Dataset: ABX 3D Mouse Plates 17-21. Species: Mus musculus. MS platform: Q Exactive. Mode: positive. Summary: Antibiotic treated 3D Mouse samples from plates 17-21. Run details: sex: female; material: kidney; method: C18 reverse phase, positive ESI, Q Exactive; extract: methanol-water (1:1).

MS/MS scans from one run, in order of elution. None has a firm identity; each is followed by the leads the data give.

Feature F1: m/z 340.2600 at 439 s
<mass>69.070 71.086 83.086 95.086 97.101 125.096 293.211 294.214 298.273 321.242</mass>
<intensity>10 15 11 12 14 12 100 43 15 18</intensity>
Fragments with one fitting formula: 125.096 C8H13O+, 97.101 C7H13+, 95.086 C7H11+, 83.086 C6H11+, 71.086 C5H11+, 69.070 C5H9+. Formula: undetermined. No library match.

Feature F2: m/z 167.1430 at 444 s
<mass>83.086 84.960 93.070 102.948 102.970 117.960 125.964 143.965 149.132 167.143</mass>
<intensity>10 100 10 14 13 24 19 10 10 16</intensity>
Likely inorganic or metal-containing ion. Confidence 0.80.

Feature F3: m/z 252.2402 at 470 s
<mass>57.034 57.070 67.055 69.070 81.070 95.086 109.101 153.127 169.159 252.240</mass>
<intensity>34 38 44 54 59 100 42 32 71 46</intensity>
Ion formula probably C17H31O+. What was isolated is the M+1 isotope of that ion. Confidence 0.81.
